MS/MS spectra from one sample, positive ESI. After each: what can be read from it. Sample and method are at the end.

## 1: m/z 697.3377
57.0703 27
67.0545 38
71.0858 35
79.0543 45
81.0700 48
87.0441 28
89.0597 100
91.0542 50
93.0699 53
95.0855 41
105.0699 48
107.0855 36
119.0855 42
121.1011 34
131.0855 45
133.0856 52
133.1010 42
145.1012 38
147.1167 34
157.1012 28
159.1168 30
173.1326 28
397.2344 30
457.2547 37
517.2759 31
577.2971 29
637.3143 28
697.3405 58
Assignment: Neutral losses: C6H12O6 to 517.2759. Low-mass fragments fit 173.1326 C13H17+, 159.1168 C12H15+, 157.1012 C12H13+, 147.1167 C11H15+, 145.1012 C11H13+, 131.0855 C10H11+, 121.1011 C9H13+, 119.0855 C9H11+, 107.0855 C8H11+, 105.0699 C8H9+, 95.0855 C7H11+, 93.0699 C7H9+, 91.0542 C7H7+, 89.0597 C4H9O2+, 87.0441 C4H7O2+, 81.0700 C6H9+, 79.0543 C6H7+, 71.0858 C5H11+, 67.0545 C5H7+, 57.0703 C4H9+. Commonly read as 91.0542 (benzyl or tropylium), 89.0597 (polyethylene glycol unit), though other structures fit. Formula candidates: C30H53N2O16+ (100% of fragment height). RT = 375 s

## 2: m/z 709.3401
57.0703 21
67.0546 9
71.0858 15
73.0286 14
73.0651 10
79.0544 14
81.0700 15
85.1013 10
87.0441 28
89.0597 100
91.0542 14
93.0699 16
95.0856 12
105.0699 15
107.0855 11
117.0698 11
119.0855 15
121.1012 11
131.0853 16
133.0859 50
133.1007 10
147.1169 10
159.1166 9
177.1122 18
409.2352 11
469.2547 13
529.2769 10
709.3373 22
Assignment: Low-mass fragments fit 159.1166 C12H15+, 147.1169 C11H15+, 131.0853 C10H11+, 121.1012 C9H13+, 119.0855 C9H11+, 117.0698 C9H9+, 107.0855 C8H11+, 105.0699 C8H9+, 95.0856 C7H11+, 93.0699 C7H9+, 91.0542 C7H7+, 89.0597 C4H9O2+, 87.0441 C4H7O2+, 85.1013 C6H13+, 81.0700 C6H9+, 79.0544 C6H7+, 73.0651 C4H9O+, 73.0286 C3H5O2+, 71.0858 C5H11+, 67.0546 C5H7+, 57.0703 C4H9+. Commonly read as 89.0597 (polyethylene glycol unit), though other structures fit. Formula candidates: C29H58O17P+ (100% of fragment height); C34H54NaO14+ (100% of fragment height). RT = 375 s

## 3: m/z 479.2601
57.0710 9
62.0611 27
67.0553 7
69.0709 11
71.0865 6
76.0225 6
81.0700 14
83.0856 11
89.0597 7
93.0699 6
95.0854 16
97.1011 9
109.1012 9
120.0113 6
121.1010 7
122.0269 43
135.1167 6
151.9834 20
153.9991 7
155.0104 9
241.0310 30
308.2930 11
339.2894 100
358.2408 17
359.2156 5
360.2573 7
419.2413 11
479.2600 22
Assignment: Ion formula probably C24H40NaO8+. This scan alone may not settle the call. RT = 376 s.
Peak assignments: 81.0700 = C6H9+; 83.0856 = C6H11+; 89.0597 = C4H9O2+; 93.0699 = C7H9+; 95.0854 = C7H11+; 97.1011 = C7H13+; 109.1012 = C8H13+; 121.1010 = C9H13+; 135.1167 = C10H15+; 241.0310 = C8H10NaO7+; 339.2894 = C21H39O3+; 419.2413 = C22H36NaO6+; 479.2600 = C24H40NaO8+ (precursor)

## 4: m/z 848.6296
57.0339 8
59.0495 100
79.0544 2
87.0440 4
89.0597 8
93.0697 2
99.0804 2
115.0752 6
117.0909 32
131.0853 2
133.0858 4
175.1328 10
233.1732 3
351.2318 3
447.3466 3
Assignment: [M+NH4]+ of C42H86O15, probably CC(O)COC(C)COC(C)COC(C)COC(C)COC(C)COC(C)COC(C)COC(C)COC(C)COC(C)COC(C)COC(C)COC(C)CO. RT = 377 s.
Candidates for C42H86O15 [M+NH4]+, with the chance of each: CC(O)COC(C)COC(C)COC(C)COC(C)COC(C)COC(C)COC(C)COC(C)COC(C)COC(C)COC(C)COC(C)COC(C)CO 0.78; other 0.22
Peak assignments: 57.0339 = C3H5O+; 59.0495 = C3H7O+; 87.0440 = C4H7O2+; 89.0597 = C4H9O2+ (*COC(C)CO); 115.0752 = C6H11O2+; 117.0909 = C6H13O2+; 175.1328 = C9H19O3+

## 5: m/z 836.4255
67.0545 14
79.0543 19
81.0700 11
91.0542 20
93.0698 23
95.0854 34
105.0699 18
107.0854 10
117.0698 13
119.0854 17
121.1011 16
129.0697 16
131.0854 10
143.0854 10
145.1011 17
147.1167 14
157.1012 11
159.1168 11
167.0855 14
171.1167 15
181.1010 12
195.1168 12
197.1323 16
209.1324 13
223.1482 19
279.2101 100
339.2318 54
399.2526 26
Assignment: Low-mass fragments fit 171.1167 C13H15+, 159.1168 C12H15+, 157.1012 C12H13+, 147.1167 C11H15+, 145.1011 C11H13+, 143.0854 C11H11+, 131.0854 C10H11+, 129.0697 C10H9+, 121.1011 C9H13+, 119.0854 C9H11+, 117.0698 C9H9+, 107.0854 C8H11+, 105.0699 C8H9+, 95.0854 C7H11+, 93.0698 C7H9+, 91.0542 C7H7+, 81.0700 C6H9+, 79.0543 C6H7+, 67.0545 C5H7+. Commonly read as 91.0542 (benzyl or tropylium), though other structures fit. RT = 378 s

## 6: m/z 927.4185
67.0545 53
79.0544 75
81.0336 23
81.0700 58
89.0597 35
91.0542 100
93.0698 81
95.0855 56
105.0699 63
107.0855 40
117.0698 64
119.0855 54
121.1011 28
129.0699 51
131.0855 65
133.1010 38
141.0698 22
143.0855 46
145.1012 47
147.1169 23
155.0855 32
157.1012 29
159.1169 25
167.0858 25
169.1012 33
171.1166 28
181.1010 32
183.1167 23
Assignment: Low-mass fragments fit 171.1166 C13H15+, 169.1012 C13H13+, 159.1169 C12H15+, 157.1012 C12H13+, 155.0855 C12H11+, 147.1169 C11H15+, 145.1012 C11H13+, 143.0855 C11H11+, 141.0698 C11H9+, 131.0855 C10H11+, 129.0699 C10H9+, 121.1011 C9H13+, 119.0855 C9H11+, 117.0698 C9H9+, 107.0855 C8H11+, 105.0699 C8H9+, 95.0855 C7H11+, 93.0698 C7H9+, 91.0542 C7H7+, 89.0597 C4H9O2+, 81.0700 C6H9+, 81.0336 C5H5O+, 79.0544 C6H7+, 67.0545 C5H7+. Commonly read as 91.0542 (benzyl or tropylium), 89.0597 (polyethylene glycol unit), though other structures fit. RT = 378 s

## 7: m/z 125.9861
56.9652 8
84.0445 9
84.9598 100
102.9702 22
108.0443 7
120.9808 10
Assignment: Likely calcium adduct ion: CaC3H4NO2+. RT = 380 s

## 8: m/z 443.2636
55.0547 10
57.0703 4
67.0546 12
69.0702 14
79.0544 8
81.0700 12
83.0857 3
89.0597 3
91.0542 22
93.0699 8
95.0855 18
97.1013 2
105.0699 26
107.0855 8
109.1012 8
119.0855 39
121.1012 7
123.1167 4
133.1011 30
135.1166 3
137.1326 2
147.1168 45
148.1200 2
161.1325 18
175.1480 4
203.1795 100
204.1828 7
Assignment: Likely formula C23H38O8 ([M+H]+, ion C23H39O8+). RT = 380 s.
Candidates for C23H38O8 [M+H]+, with the chance of each: Cochliobolin E, CC(=O)OCC1C2C(COC3OC(CO)C(O)C(O)C3O)=C(C)C1(C)CCC2C(C)C 0.20; other 0.80
Peak assignments: 55.0547 = C4H7+; 57.0703 = C4H9+; 67.0546 = C5H7+; 69.0702 = C5H9+; 79.0544 = C6H7+; 81.0700 = C6H9+; 91.0542 = C7H7+; 93.0699 = C7H9+; 95.0855 = C7H11+; 105.0699 = C8H9+; 107.0855 = C8H11+; 109.1012 = C8H13+; 119.0855 = C9H11+; 121.1012 = C9H13+; 147.1168 = C11H15+; 161.1325 = C12H17+; 203.1795 = C15H23+

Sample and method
Organism or sample type: Homo sapiens
Acquired on: Q Exactive
Study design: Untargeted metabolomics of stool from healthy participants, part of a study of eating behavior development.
This injection: clinical group: healthy; extract: ethanol-water (9:1); material: stool; method: C18 RP-UHPLC, Q Exactive, positive mode
Project: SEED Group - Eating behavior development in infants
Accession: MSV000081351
